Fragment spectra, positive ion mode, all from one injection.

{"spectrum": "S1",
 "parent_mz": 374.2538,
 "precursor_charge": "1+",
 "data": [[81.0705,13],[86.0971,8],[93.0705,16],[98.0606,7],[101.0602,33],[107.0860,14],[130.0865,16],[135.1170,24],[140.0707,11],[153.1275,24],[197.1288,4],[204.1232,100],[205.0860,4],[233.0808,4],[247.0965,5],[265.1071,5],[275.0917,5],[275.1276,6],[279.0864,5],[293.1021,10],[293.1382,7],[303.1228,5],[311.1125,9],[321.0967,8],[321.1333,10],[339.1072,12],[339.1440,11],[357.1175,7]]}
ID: Ion formula probably C19H36NO6+. RT 238 s.

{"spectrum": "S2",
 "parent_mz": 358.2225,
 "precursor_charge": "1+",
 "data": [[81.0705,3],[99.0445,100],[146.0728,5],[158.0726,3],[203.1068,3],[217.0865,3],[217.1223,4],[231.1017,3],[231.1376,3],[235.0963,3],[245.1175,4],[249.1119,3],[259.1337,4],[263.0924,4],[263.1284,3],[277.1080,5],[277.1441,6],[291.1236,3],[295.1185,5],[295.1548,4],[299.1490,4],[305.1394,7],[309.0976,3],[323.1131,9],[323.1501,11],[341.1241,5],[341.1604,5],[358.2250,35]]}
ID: Ion formula probably C18H32NO6+. RT 321 s.

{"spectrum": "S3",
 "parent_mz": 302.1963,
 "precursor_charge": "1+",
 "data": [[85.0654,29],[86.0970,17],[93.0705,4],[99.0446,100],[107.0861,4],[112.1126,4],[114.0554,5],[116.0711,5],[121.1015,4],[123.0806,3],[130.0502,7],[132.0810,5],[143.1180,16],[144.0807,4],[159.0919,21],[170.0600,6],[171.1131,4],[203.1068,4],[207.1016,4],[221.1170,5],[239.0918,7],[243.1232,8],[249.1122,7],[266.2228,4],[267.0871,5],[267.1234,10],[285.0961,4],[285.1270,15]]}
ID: Ion C15H28NO5+, likely [M+H]+ of C15H27NO5; structure open. RT 241 s.

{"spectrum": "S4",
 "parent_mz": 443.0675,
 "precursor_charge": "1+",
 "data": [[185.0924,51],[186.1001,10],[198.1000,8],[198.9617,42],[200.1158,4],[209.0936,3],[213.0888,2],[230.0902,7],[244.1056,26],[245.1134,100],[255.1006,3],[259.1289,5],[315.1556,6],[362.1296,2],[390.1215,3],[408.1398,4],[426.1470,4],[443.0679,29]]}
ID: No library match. Formula candidates: C18H20ClN2O7S+ 0.12. RT 175 s.

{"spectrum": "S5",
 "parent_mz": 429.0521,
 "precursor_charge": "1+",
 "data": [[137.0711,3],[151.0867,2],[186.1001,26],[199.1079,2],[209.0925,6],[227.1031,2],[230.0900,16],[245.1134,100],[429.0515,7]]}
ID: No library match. Formula candidates: C17H18ClN2O7S+ 0.19. RT 40 s.

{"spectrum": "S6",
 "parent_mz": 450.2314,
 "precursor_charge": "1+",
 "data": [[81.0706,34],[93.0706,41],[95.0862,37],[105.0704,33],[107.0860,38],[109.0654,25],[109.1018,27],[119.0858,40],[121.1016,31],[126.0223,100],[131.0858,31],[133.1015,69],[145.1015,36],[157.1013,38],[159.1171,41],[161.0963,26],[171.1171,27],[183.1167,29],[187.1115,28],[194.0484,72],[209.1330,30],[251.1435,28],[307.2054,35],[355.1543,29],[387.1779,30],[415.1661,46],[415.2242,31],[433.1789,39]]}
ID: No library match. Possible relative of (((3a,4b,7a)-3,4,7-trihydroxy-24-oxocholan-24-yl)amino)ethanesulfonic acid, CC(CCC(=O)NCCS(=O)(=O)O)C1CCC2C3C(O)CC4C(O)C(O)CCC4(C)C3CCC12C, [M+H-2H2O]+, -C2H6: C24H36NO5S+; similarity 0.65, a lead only. Formula candidates: C24H36NO5S+ 0.19. Small ions: 159.1171 C12H15+, 157.1013 C12H13+, 119.0858 C9H11+, 107.0860 C8H11+, 95.0862 C7H11+. RT 448 s.

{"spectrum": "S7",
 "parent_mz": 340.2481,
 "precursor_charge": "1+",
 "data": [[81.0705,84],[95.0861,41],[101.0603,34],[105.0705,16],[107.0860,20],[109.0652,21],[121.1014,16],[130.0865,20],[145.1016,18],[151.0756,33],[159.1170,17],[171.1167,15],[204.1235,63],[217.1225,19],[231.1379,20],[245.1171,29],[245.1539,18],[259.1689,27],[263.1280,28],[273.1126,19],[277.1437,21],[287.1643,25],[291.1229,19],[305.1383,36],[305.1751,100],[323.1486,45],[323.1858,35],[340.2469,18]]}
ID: Ion formula probably C19H34NO4+. RT 476 s.

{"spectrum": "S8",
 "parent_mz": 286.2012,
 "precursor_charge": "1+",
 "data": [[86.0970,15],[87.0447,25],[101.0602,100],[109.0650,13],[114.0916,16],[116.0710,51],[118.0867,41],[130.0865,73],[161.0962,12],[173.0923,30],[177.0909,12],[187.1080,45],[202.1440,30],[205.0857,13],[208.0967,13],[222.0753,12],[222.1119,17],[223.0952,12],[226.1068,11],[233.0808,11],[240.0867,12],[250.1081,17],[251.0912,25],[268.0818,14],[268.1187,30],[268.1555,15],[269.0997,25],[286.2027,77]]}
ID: Ion formula probably C15H28NO4+. RT 162 s.

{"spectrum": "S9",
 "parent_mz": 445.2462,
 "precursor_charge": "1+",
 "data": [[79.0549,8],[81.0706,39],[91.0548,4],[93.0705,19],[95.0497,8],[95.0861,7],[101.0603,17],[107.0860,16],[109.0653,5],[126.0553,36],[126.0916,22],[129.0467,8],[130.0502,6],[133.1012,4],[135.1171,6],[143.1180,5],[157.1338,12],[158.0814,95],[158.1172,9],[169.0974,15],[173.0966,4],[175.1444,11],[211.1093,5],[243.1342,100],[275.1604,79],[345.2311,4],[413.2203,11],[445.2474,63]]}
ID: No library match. No formula scored well. Mass differences fit CH4O to 413.2203. Small ions: 158.0814 C7H12NO3+, 126.0916 C7H12NO+, 126.0553 C6H8NO2+, 101.0603 C5H9O2+, 93.0705 C7H9+. RT 433 s.

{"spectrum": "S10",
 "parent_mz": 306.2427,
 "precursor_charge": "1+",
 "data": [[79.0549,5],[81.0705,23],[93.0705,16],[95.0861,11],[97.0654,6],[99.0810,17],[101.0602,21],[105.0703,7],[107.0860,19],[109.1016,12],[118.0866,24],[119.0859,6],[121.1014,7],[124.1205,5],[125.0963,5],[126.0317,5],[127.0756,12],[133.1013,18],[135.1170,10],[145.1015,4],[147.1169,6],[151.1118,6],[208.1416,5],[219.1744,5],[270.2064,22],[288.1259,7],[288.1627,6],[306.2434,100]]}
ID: Ion formula probably C19H32NO2+. RT 315 s.

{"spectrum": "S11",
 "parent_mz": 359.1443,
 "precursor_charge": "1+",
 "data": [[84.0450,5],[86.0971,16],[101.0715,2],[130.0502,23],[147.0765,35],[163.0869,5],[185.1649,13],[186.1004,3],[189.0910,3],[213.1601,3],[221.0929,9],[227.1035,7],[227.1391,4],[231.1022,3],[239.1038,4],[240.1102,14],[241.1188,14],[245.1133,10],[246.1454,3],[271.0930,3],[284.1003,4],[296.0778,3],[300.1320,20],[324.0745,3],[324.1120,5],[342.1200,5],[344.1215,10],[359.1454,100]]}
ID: Ion formula probably C15H23N2O8+. This ion alone may not settle the call. RT 98 s.

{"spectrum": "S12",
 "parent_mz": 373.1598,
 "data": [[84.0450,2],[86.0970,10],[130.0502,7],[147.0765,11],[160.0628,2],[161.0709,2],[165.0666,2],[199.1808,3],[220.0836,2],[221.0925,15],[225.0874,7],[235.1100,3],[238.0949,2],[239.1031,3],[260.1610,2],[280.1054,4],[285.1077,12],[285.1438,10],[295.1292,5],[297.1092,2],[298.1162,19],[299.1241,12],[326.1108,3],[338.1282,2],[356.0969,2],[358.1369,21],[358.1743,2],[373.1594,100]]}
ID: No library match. No formula scored well. Small ions: 161.0709 C9H9N2O+, 147.0765 C5H11N2O3+, 130.0502 C5H8NO3+, 86.0970 C5H12N+, 84.0450 C4H6NO+. Possible markers: 86.0970 (leucine or isoleucine immonium). RT 163 s.

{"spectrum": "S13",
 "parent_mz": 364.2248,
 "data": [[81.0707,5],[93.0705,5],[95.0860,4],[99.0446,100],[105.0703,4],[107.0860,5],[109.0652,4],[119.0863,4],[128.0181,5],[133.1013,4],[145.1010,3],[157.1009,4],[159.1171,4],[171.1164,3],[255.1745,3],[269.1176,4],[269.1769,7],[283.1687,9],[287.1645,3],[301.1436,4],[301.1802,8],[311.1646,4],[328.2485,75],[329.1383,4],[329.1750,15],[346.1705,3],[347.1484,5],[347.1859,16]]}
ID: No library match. No formula scored well. Mass differences fit HCl to 328.2485. Small ions: 99.0446 C5H7O2+. RT 484 s.

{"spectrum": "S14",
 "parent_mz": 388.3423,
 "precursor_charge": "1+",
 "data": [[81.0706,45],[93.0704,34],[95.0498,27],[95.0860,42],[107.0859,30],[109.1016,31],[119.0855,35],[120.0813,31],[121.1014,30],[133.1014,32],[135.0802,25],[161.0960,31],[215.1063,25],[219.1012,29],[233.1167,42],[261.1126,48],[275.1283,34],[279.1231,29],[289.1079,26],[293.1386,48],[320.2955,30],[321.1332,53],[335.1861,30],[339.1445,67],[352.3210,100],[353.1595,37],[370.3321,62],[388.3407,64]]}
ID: Ion formula probably C22H46NO4+. RT 439 s.

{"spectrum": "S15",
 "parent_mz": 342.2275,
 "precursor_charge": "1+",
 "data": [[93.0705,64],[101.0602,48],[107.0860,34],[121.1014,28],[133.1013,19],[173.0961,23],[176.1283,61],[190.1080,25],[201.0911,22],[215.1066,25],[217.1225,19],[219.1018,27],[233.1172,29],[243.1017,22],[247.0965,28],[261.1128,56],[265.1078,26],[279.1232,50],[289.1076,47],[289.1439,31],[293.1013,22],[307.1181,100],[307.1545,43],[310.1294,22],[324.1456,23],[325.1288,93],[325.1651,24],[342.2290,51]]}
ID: Ion formula probably C18H32NO5+. This spectrum alone may not be enough to confirm it. Much of the strong signal is not assigned to this ion. RT 289 s.

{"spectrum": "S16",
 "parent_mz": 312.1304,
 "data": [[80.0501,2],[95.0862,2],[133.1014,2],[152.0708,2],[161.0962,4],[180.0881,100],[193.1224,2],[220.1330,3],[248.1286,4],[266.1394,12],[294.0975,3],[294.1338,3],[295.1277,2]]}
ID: Ion C12H18N5O5+, likely [M+H]+ of C12H17N5O5; structure open. Class: Purine nucleosides. RT 124 s.

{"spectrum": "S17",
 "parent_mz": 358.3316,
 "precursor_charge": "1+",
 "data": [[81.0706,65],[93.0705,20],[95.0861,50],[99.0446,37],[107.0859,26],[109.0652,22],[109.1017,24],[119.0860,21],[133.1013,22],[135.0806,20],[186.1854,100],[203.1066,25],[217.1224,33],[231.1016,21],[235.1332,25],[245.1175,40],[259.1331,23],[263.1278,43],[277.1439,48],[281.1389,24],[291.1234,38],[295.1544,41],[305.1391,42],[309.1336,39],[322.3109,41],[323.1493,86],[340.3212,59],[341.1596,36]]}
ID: The ion is C21H44NO3+. Much of the strong signal is not assigned to this ion. RT 376 s.

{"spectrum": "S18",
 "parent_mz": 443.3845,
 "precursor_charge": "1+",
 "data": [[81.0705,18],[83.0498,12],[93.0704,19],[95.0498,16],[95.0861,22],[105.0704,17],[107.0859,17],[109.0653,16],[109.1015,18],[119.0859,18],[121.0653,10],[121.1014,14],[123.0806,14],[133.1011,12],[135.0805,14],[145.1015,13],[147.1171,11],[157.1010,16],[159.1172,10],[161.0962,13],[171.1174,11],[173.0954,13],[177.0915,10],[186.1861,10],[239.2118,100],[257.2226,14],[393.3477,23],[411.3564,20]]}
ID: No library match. Formula candidates: C25H51N2O4+ 0.69. The first would be C25H50N2O4 as [M+H]+. Small ions: 119.0859 C9H11+, 109.1015 C8H13+, 105.0704 C8H9+, 95.0861 C7H11+, 93.0704 C7H9+. RT 461 s.

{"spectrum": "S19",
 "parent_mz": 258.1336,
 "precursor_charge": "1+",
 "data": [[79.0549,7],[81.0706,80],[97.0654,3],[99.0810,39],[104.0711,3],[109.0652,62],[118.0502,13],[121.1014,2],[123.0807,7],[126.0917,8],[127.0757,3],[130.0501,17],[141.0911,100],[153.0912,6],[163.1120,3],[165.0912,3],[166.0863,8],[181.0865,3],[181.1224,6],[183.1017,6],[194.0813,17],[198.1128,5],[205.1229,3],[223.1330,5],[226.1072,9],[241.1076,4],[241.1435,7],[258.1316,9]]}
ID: Ion C12H20NO5+, likely [M+H]+ of C12H19NO5; structure open. RT 311 s.

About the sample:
Source given for the study: environmental samples
Instrument: Q Exactive
Preparation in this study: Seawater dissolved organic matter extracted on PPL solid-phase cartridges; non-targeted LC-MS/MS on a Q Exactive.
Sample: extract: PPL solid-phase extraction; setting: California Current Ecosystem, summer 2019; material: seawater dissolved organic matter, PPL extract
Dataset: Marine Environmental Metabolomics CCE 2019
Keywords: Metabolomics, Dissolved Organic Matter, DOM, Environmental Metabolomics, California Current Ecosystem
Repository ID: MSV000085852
